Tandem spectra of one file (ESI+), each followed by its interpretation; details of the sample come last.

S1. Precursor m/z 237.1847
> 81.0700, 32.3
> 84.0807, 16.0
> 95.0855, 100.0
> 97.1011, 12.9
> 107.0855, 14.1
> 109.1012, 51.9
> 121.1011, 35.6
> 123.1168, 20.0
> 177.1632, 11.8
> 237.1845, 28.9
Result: Precursor loses C2H4O2 to 177.1632. Fragments with one fitting formula: 123.1168 C9H15+, 109.1012 C8H13+, 107.0855 C8H11+, 97.1011 C7H13+, 95.0855 C7H11+, 81.0700 C6H9+. Retention 175 s.

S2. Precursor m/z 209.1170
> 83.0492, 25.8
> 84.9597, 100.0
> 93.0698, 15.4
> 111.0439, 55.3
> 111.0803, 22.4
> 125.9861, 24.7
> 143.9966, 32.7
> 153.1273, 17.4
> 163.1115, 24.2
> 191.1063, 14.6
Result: Composition C12H17O3+; not identified further. Possibly formed in the source. Retention 179 s.
Peak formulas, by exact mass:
  191.1063: C12H15O2+ loss of H2O
  163.1115: C11H15O+ loss of CH2O2
  153.1273: C10H17O+ loss of C2O2
  111.0803: C7H11O+ loss of C5H6O2
  111.0439: C6H7O2+ loss of C6H10O
  93.0698: C7H9+
  83.0492: C5H7O+

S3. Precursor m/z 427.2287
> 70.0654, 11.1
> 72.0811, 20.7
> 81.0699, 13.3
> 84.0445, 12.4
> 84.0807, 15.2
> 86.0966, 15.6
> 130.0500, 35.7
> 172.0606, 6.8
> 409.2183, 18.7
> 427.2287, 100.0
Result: Precursor loses H2O to 409.2183. Fragments with one fitting formula: 130.0500 C5H8NO3+, 86.0966 C5H12N+, 84.0807 C5H10N+, 84.0445 C4H6NO+, 81.0699 C6H9+, 72.0811 C4H10N+, 70.0654 C4H8N+. Commonly read as 86.0966 (leucine or isoleucine immonium), 84.0807 (lysine or pipecolate immonium), 84.0445 (glutamate or glutamine fragment), though other structures fit. Retention 183 s.

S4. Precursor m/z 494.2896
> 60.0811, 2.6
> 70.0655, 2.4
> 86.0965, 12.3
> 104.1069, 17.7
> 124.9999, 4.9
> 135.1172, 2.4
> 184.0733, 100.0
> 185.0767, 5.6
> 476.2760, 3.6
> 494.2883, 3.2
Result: Ion C23H45NO8P+, likely [M+H]+ of C23H44NO8P; structure open. Likely class: Glycerophospholipids. Retention 182 s.
Peak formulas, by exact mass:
  494.2883: precursor
  184.0733: C5H15NO4P+
  124.9999: C2H6O4P+
  104.1069: C5H14NO+
  86.0965: C5H12N+

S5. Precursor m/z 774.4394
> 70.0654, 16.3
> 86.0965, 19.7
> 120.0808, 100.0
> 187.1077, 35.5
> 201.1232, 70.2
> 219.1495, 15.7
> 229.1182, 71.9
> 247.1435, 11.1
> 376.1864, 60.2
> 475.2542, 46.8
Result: Ion formula probably C38H60N7O10+. Retention 190 s.
Peak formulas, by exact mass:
  247.1435: C14H19N2O2+
  219.1495: C13H19N2O+
  201.1232: C9H17N2O3+
  187.1077: C8H15N2O3+
  120.0808: C8H10N+
  86.0965: C5H12N+
  70.0654: C4H8N+

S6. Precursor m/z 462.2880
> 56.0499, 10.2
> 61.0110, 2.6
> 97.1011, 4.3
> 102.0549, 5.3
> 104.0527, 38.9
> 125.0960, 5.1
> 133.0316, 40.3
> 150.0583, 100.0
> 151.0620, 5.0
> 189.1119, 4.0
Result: Ion formula probably C23H44NO6S+. Retention 177 s.
Peak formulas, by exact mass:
  189.1119: C9H17O4+
  150.0583: C5H12NO2S+
  133.0316: C5H9O2S+
  125.0960: C8H13O+
  104.0527: C4H10NS+
  102.0549: C4H8NO2+
  97.1011: C7H13+
  56.0499: C3H6N+

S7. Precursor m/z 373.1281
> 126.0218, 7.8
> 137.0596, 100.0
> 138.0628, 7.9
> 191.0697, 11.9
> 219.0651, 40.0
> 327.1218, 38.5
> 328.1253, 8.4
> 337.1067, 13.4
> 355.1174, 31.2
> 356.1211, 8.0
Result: Ion C20H21O7+, likely [M+H]+ of C20H20O7; structure open. Retention 177 s.
Peak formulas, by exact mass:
  355.1174: C20H19O6+ loss of H2O
  337.1067: C20H17O5+ loss of 2 H2O
  327.1218: C19H19O5+ loss of CH2O2
  219.0651: C12H11O4+
  191.0697: C11H11O3+
  137.0596: C8H9O2+

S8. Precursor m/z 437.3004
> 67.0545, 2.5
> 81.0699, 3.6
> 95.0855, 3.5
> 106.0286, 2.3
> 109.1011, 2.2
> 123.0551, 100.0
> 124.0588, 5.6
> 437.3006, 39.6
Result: Formula candidates: C24H41N2O5+ 0.78. Retention 178 s.

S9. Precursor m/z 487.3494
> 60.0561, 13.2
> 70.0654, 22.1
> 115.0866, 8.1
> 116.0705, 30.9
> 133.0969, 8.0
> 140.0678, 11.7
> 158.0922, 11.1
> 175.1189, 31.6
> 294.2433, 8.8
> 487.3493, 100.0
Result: Ion formula probably C27H48N2NaO4+. Another ion of the same compound would help confirm this. Retention 178 s.
Peak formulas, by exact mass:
  487.3493: precursor
  294.2433: C18H32NO2+
  140.0678: C5H11NNaO2+
  133.0969: C5H13N2O2+
  116.0705: C5H10NO2+
  115.0866: C5H11N2O+
  70.0654: C4H8N+

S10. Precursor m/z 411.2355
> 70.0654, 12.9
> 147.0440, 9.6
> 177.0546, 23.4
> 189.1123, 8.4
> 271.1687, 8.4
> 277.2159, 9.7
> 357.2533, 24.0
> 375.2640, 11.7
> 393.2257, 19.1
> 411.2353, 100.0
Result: Precursor loses H2O to 393.2257. Fragments with one fitting formula: 70.0654 C4H8N+. Commonly read as 70.0654 (proline immonium), though other structures fit. Retention 188 s.

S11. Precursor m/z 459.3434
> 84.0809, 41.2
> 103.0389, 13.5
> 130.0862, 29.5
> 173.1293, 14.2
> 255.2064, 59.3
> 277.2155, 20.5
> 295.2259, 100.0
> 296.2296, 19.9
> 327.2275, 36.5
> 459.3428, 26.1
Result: Composition C24H47N2O6+; not identified further. This scan alone may not settle the call. Retention 188 s.
Peak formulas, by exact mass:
  459.3428: precursor
  327.2275: C17H31N2O4+
  295.2259: C18H31O3+
  255.2064: C14H27N2O2+
  173.1293: C8H17N2O2+
  130.0862: C6H12NO2+
  103.0389: C4H7O3+
  84.0809: C5H10N+

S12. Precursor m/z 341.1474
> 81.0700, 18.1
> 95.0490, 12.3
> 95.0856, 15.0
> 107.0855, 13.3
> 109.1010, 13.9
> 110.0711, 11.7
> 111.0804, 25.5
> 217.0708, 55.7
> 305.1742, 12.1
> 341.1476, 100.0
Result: Ion C17H22N2NaO4+, likely [M+Na]+ of C17H22N2O4; structure open. Another ion of the same compound would help confirm this. Retention 179 s.
Peak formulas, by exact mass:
  341.1476: precursor
  217.0708: C10H12NNaO3+•
  111.0804: C7H11O+
  109.1010: C8H13+
  107.0855: C8H11+
  95.0856: C7H11+
  95.0490: C6H7O+
  81.0700: C6H9+

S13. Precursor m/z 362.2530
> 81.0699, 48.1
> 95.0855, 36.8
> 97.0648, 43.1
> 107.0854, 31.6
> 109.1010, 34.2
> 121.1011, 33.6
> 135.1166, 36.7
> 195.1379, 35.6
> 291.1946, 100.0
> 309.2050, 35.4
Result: Tentatively delta14-9-PhytoF, CCC(O)C=CC(O)C1CC(O)C(CCCCCCCC(=O)O)O1 or a related isomer (C18H32O6, [M+NH4]+). Retention 188 s.
Peak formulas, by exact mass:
  309.2050: C18H29O4+ loss of 2 H2O + NH3
  291.1946: C18H27O3+ loss of H9NO3
  195.1379: C12H19O2+
  135.1166: C10H15+
  109.1010: C8H13+
  107.0854: C8H11+
  97.0648: C6H9O+
  95.0855: C7H11+
  81.0699: C6H9+
Chance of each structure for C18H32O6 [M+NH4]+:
  delta14-10-PhytoF, CCC(O)C=CC1OC(C(O)CCCCCCCC(=O)O)CC1O: 0.13
  delta14-9-PhytoF, CCC(O)C=CC(O)C1CC(O)C(CCCCCCCC(=O)O)O1: 0.09
  delta10-13-PhytoF, CCC1OC(C(O)C=CC(O)CCCCCCCC(=O)O)CC1O: 0.04
  FA 18:2+4O, CCC(O)C1CC(O)C(C=CC(O)CCCCCCCC(=O)O)O1: 0.04
  something else: 0.70

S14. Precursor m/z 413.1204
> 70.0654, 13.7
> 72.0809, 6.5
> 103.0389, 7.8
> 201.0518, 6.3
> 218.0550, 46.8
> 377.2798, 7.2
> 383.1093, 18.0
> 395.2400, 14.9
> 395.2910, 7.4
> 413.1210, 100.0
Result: Precursor loses CH2O to 383.1093. Fragments with one fitting formula: 103.0389 C4H7O3+, 72.0809 C4H10N+, 70.0654 C4H8N+. Commonly read as 70.0654 (proline immonium), though other structures fit. Retention 176 s.

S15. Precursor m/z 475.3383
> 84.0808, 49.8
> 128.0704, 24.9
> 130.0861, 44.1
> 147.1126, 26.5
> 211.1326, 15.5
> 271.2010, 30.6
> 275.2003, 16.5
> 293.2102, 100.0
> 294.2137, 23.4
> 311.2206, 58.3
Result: Ion formula probably C24H47N2O7+. Retention 172 s.
Peak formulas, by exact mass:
  311.2206: C18H31O4+
  271.2010: C14H27N2O3+
  211.1326: C12H19O3+
  147.1126: C6H15N2O2+
  130.0861: C6H12NO2+
  128.0704: C6H10NO2+
  84.0808: C5H10N+

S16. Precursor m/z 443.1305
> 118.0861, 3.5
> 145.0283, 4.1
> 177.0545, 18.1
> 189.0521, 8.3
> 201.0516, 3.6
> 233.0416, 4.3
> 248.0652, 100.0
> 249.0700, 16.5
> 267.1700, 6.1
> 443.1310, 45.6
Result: Ion C21H24NaO9+, likely [M+Na]+ of C21H24O9; structure open. This scan alone may not settle the call. Retention 182 s.
Peak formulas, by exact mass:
  443.1310: precursor
  248.0652: C11H13NaO5+•
  233.0416: C10H10NaO5+
  189.0521: C9H10NaO3+
  177.0545: C10H9O3+
  145.0283: C9H5O2+

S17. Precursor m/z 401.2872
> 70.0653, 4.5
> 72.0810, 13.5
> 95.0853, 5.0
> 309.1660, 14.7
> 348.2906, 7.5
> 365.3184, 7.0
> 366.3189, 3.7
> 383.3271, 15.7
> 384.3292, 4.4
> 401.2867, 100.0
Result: Fragments with one fitting formula: 95.0853 C7H11+, 72.0810 C4H10N+, 70.0653 C4H8N+. Commonly read as 70.0653 (proline immonium), though other structures fit. Retention 188 s.

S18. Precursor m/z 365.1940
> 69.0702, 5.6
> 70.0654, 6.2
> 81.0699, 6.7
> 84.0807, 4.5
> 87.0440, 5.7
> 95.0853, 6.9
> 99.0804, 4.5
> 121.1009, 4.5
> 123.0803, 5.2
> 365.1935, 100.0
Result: Fragments with one fitting formula: 95.0853 C7H11+, 87.0440 C4H7O2+, 84.0807 C5H10N+, 81.0699 C6H9+, 70.0654 C4H8N+, 69.0702 C5H9+. Commonly read as 84.0807 (lysine or pipecolate immonium), 70.0654 (proline immonium), though other structures fit. Retention 175 s.

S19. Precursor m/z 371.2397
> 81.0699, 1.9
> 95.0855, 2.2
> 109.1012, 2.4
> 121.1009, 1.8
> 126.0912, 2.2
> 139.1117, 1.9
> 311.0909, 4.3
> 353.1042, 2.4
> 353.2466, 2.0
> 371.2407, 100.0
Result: Fragments with one fitting formula: 109.1012 C8H13+, 95.0855 C7H11+, 81.0699 C6H9+. Retention 187 s.

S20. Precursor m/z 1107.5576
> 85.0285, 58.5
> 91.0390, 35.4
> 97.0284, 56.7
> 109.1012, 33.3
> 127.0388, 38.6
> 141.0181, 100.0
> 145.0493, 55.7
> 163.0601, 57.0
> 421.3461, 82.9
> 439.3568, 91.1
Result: Tentatively CC1(C)CC2C3=CCC4C5(C)CCC(OC6OC(C(=O)O)C(O)C(O)C6OC6OC(CO)C(O)C(O)C6OC6OC(CO)C(O)C(O)C6O)C(C)(CO)C5CCC4(C)C3(C)CCC2(C)C(OC2OCC(O)C(O)C2O)C1O or a related isomer (C53H86O24, [M+H]+). Retention 185 s.
Peak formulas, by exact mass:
  439.3568: C30H47O2+
  421.3461: C30H45O+
  163.0601: C6H11O5+
  145.0493: C6H9O4+
  141.0181: C6H5O4+
  127.0388: C6H7O3+
  109.1012: C8H13+
  97.0284: C5H5O2+
  91.0390: C3H7O3+
  85.0285: C4H5O2+
Chance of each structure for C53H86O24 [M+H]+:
  Soyasaponin A2, CC1(C)CC2C3=CCC4C5(C)CCC(OC6OC(C(=O)O)C(O)C(O)C6OC6OC(CO)C(O)C(O)C6O)C(C)(CO)C5CCC4(C)C3(C)CCC2(C)C(OC2OCC(O)C(OC3OC(CO)C(O)C(O)C3O)C2O)C1O: 0.30
  CC1(C)CC2C3=CCC4C5(C)CCC(OC6OC(C(=O)O)C(O)C(O)C6OC6OC(CO)C(O)C(O)C6O)C(C)(CO)C5CCC4(C)C3(C)CCC2(C)C(OC2OCC(O)C(O)C2OC2OC(CO)C(O)C(O)C2O)C1O: 0.12
  CC1(C)CC2C3=CCC4C5(C)CCC(OC6OC(C(=O)O)C(O)C(O)C6OC6OC(CO)C(O)C(O)C6OC6OC(CO)C(O)C(O)C6O)C(C)(CO)C5CCC4(C)C3(C)CCC2(C)C(OC2OCC(O)C(O)C2O)C1O: 0.06
  CC1(C)CC(O)C2(CO)C(O)CC3(C)C(=CCC4C5(C)CCC(OC6OC(C(=O)O)C(O)C(OC7OCC(O)C(O)C7OC7OC(CO)C(O)C(O)C7O)C6OC6OC(CO)C(O)C(O)C6O)C(C)(C)C5CCC43C)C2C1: 0.06
  something else: 0.46

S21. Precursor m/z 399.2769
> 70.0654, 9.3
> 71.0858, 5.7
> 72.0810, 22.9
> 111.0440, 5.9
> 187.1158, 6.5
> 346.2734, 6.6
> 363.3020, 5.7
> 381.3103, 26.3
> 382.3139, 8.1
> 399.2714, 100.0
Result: Precursor loses HCl to 363.3020. Fragments with one fitting formula: 72.0810 C4H10N+, 71.0858 C5H11+, 70.0654 C4H8N+. Commonly read as 70.0654 (proline immonium), though other structures fit. Retention 173 s.

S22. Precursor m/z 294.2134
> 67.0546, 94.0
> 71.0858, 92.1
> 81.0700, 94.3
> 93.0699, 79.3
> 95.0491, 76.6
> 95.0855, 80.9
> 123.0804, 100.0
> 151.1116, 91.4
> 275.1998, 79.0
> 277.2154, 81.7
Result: Composition C18H29O3+; not identified further. Likely class: Fatty Acyls. What was isolated is the M+1 isotope of that ion. Retention 181 s.

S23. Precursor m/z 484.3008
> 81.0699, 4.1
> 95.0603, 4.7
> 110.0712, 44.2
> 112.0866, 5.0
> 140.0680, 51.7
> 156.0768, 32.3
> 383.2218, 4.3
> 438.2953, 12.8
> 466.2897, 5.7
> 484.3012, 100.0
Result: Ion C24H42N3O7+, likely [M+H]+ of C24H41N3O7; structure open. This scan alone may not settle the call. Retention 177 s.
Peak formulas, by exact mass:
  484.3012: precursor
  466.2897: C24H40N3O6+ loss of H2O
  438.2953: C23H40N3O5+ loss of CH2O2
  156.0768: C6H10N3O2+
  112.0866: C5H10N3+
  110.0712: C5H8N3+
  95.0603: C5H7N2+
  81.0699: C6H9+

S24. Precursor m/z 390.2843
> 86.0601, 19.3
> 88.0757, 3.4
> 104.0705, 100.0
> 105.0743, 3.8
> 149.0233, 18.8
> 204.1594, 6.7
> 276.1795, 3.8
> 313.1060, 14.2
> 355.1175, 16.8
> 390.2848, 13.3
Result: Ion formula probably C20H40NO6+. This spectrum alone may not be enough to confirm it. Retention 184 s.
Peak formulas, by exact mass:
  390.2848: precursor
  204.1594: C10H22NO3+
  149.0233: C8H5O3+

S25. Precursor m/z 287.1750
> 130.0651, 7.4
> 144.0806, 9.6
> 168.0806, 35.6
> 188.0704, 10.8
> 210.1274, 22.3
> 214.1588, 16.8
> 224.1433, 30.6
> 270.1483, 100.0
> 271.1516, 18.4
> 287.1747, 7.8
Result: [M+H]+ of C17H22N2O2; best candidate, uncertain: CCCCCC1NC(C(=O)O)Cc2c1[nH]c1ccccc21. Retention 186 s.
Peak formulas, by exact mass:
  287.1747: precursor
  270.1483: C17H20NO2+ loss of NH3
  224.1433: C16H18N+ loss of CH5NO2
  214.1588: C15H20N+ loss of C2H3NO2
  210.1274: C15H16N+ loss of C2H7NO2
  188.0704: C11H10NO2+ loss of C6H13N
  168.0806: C12H10N+
  144.0806: C10H10N+
  130.0651: C9H8N+
Chance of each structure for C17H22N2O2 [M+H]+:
  CCCCCC1NC(C(=O)O)Cc2c1[nH]c1ccccc21: 0.69
  something else: 0.31

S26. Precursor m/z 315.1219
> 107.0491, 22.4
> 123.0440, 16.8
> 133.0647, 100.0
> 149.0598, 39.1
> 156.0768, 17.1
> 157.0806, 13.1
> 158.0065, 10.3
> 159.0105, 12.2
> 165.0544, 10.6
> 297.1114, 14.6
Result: Ion C18H19O5+, likely [M+H]+ of C18H18O5; structure open. Retention 183 s.
Peak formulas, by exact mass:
  297.1114: C18H17O4+ loss of H2O
  165.0544: C9H9O3+
  149.0598: C9H9O2+
  133.0647: C9H9O+
  123.0440: C7H7O2+
  107.0491: C7H7O+

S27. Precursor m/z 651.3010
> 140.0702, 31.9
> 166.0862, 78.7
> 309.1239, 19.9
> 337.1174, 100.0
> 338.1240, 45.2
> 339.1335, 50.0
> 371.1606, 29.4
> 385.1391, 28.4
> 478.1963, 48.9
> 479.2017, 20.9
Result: Ion C34H43N4O9+, likely [M+H]+ of C34H42N4O9; structure open. Retention 175 s.
Peak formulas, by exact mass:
  478.1963: C26H28N3O6+
  385.1391: C20H21N2O6+
  371.1606: C20H23N2O5+
  339.1335: C19H19N2O4+
  338.1240: C16H20NO7+
  337.1174: C19H17N2O4+
  309.1239: C18H17N2O3+
  166.0862: C9H12NO2+
  140.0702: C7H10NO2+

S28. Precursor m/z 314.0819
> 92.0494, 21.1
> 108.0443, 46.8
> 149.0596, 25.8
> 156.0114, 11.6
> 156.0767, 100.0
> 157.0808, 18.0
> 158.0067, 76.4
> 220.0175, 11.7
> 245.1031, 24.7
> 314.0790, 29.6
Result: Fragments with one fitting formula: 92.0494 C6H6N+. Retention 189 s.

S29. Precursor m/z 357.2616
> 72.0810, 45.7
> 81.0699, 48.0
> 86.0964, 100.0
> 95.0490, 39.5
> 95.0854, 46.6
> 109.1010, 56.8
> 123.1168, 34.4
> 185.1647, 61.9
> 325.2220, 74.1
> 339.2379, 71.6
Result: Fragments with one fitting formula: 123.1168 C9H15+, 109.1010 C8H13+, 95.0854 C7H11+, 86.0964 C5H12N+, 81.0699 C6H9+, 72.0810 C4H10N+. Commonly read as 86.0964 (leucine or isoleucine immonium), though other structures fit. Retention 177 s.

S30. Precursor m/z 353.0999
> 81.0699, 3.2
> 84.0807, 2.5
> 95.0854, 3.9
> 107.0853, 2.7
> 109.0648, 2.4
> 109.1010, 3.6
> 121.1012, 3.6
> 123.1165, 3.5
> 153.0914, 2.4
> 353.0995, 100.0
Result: Fragments with one fitting formula: 123.1165 C9H15+, 109.1010 C8H13+, 107.0853 C8H11+, 95.0854 C7H11+, 84.0807 C5H10N+, 81.0699 C6H9+. Commonly read as 84.0807 (lysine or pipecolate immonium), though other structures fit. Formula candidates: C12H21N2O8S+ 0.10. Retention 172 s.

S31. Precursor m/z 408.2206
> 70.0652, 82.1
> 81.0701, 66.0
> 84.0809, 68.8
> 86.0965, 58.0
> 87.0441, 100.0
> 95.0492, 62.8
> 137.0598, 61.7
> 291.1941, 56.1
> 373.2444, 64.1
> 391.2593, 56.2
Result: Ion formula probably C16H35NNaO9+. Another ion of the same compound would help confirm this. Retention 174 s.
Peak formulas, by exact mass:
  137.0598: C8H9O2+
  95.0492: C6H7O+
  87.0441: C4H7O2+
  86.0965: C5H12N+
  84.0809: C5H10N+
  81.0701: C6H9+
  70.0652: C4H8N+

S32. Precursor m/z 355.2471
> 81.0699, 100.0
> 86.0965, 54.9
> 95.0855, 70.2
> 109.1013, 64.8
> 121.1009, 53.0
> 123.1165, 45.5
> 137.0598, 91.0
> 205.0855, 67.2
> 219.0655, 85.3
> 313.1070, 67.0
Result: Fragments with one fitting formula: 123.1165 C9H15+, 109.1013 C8H13+, 95.0855 C7H11+, 86.0965 C5H12N+, 81.0699 C6H9+. Commonly read as 86.0965 (leucine or isoleucine immonium), though other structures fit. Retention 180 s.

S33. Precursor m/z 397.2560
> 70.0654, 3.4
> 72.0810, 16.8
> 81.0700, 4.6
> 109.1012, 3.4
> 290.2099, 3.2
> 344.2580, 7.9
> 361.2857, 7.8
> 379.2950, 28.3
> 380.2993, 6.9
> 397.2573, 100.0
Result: Fragments with one fitting formula: 109.1012 C8H13+, 81.0700 C6H9+, 72.0810 C4H10N+, 70.0654 C4H8N+. Retention 178 s.

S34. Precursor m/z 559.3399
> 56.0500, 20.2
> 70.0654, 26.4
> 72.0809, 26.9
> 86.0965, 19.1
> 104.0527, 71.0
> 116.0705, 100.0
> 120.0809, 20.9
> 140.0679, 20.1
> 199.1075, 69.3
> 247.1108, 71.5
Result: Fragments with one fitting formula: 120.0809 C8H10N+, 116.0705 C5H10NO2+, 86.0965 C5H12N+, 72.0809 C4H10N+, 70.0654 C4H8N+, 56.0500 C3H6N+. Commonly read as 120.0809 (phenylalanine immonium), 70.0654 (proline immonium), though other structures fit. Retention 175 s.

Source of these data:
Organism: Mus musculus
Instrument: Q Exactive
Preparation in this study: Fecal extracts; Kinetex C18 UHPLC, 9 min gradient water/acetonitrile with 0.1% formic acid; Q Exactive positive mode data-dependent MS/MS, MS1 150-1500 m/z.
Strain: C57BL/6N
Method: C18 UHPLC, Q Exactive, positive mode
Material: feces
Project: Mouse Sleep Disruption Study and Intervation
